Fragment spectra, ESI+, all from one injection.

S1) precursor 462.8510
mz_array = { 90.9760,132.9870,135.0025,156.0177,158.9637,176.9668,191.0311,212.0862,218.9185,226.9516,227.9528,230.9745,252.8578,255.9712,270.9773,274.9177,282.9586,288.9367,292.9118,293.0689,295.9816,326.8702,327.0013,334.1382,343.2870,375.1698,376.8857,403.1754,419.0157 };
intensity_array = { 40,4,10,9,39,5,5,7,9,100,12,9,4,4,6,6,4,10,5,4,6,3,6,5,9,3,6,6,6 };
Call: Reads as inorganic or metal-containing ion. (p = 0.80). Observed at 14.4 min.

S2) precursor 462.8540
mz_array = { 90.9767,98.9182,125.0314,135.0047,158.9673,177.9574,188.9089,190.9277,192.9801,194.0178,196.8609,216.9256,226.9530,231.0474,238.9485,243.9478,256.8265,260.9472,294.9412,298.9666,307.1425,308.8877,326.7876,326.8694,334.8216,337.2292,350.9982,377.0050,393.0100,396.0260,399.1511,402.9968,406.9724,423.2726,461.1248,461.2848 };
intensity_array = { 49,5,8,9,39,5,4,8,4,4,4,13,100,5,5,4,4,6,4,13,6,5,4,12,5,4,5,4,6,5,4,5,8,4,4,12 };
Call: Reads as inorganic or metal-containing ion. A better scan would help confirm this. (p = 0.71). Observed at 14.5 min.

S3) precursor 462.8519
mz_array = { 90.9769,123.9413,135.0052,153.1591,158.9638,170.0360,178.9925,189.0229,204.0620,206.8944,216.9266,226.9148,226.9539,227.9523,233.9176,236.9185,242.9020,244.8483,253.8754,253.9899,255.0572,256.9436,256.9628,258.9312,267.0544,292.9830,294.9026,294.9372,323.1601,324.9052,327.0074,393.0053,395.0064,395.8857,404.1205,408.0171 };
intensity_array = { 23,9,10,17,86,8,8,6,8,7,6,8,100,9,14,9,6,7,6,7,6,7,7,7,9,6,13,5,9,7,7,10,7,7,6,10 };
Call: Reads as inorganic or metal-containing ion. A better scan would help confirm this. (p = 0.78). Observed at 14.3 min.

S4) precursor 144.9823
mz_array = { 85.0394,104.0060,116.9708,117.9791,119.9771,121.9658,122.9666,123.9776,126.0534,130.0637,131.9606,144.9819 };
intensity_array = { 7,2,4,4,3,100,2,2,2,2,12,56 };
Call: Reads as inorganic or metal-containing ion. (p = 0.80). Observed at 14.4 min.

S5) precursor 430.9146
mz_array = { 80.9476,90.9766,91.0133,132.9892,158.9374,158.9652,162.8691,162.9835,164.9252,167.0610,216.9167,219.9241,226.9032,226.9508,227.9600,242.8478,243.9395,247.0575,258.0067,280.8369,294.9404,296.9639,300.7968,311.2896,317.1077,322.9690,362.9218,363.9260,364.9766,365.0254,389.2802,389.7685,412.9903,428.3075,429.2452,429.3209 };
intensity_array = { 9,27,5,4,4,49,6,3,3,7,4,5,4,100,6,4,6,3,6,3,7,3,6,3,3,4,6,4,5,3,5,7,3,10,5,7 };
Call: Reads as inorganic or metal-containing ion. (p = 0.80). Observed at 14.3 min.

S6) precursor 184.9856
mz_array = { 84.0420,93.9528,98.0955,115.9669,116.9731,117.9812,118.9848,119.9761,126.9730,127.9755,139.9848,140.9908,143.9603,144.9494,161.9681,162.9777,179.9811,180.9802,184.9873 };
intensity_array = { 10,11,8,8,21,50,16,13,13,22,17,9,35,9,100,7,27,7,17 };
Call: Reads as inorganic or metal-containing ion. (p = 0.80). Observed at 14.4 min.

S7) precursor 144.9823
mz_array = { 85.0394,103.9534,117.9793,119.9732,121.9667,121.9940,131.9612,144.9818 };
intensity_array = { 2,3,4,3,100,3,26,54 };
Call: Reads as inorganic or metal-containing ion. (p = 0.80). Observed at 14.4 min.

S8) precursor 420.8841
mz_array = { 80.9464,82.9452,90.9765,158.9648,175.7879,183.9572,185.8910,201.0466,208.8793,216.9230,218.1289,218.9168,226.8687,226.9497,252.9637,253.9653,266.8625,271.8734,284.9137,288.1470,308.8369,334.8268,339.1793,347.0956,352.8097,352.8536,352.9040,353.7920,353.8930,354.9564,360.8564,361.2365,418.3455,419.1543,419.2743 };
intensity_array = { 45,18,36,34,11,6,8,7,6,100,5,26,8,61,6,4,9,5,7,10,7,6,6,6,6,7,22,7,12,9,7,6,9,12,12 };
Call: Reads as inorganic or metal-containing ion. (p = 0.80). Observed at 14.3 min.

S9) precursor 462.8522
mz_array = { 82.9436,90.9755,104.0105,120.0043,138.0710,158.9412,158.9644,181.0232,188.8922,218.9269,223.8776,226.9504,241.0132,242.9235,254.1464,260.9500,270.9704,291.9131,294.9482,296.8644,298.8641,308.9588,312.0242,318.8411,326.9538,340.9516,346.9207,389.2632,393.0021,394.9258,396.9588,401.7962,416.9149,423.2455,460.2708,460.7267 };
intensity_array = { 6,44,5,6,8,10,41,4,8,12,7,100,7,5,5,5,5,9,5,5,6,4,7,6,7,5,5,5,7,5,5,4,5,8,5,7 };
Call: Reads as inorganic or metal-containing ion. A better scan would help confirm this. (p = 0.78). Observed at 14.4 min.

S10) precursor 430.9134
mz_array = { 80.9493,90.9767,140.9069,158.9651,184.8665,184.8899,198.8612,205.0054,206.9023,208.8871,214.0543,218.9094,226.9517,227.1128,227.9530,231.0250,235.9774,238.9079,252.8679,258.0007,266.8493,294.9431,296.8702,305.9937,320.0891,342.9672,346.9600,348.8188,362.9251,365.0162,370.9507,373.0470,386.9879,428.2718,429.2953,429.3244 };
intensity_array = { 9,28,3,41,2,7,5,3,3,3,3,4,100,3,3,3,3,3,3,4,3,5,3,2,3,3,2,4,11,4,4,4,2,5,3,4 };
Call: Reads as inorganic or metal-containing ion. (p = 0.80). Observed at 14.3 min.

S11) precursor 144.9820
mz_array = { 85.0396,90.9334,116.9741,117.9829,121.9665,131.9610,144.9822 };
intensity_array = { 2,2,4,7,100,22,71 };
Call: Reads as inorganic or metal-containing ion. (p = 0.80). Observed at 14.4 min.

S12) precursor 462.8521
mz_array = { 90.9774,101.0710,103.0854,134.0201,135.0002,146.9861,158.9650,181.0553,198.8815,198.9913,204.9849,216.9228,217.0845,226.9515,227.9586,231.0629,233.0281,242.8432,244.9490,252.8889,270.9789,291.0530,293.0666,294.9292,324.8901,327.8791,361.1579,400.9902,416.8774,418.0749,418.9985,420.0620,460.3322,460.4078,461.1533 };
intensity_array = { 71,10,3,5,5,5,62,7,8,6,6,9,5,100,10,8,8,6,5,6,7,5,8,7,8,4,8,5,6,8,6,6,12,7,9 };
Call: Reads as inorganic or metal-containing ion. (p = 0.80). Observed at 14.4 min.

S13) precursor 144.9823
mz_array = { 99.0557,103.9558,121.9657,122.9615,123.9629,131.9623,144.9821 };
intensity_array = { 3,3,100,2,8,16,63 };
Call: Reads as inorganic or metal-containing ion. (p = 0.80). Observed at 14.4 min.

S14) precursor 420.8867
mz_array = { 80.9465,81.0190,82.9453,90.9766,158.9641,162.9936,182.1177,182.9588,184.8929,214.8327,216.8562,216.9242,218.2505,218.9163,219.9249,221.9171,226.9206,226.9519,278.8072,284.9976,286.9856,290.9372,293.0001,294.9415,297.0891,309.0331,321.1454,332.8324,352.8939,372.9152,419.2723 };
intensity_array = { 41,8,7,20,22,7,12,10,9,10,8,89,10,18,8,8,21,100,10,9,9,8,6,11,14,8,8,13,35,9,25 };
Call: Reads as inorganic or metal-containing ion. A better scan would help confirm this. (p = 0.76). Observed at 14.3 min.

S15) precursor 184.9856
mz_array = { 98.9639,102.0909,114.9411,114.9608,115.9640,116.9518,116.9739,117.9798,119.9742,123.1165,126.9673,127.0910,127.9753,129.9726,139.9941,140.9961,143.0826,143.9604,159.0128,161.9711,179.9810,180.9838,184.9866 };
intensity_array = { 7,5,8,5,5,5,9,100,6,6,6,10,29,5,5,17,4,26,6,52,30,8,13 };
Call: Reads as inorganic or metal-containing ion. (p = 0.80). Observed at 14.4 min.

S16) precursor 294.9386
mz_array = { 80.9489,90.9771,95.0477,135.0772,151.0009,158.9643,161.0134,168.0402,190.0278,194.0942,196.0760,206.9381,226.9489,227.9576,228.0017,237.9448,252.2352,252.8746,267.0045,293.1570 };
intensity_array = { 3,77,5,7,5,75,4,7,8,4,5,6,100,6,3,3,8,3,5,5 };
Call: Reads as salt cluster ion (C4O4F6Na3+). (p = 0.97). Observed at 14.3 min.

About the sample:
Organism or sample type: Mus musculus
Acquired on: Bruker impact HD (Q-TOF)
Study design: Untargeted metabolomics of maternal and fetal samples from mice at embryonic day 15.5 in a maternal immune stimulation (MIA) pregnancy model.
Time: embryonic day 15.5
Study: Maternal and fetal metabolites during MIA (mosue) E15.5
Keywords: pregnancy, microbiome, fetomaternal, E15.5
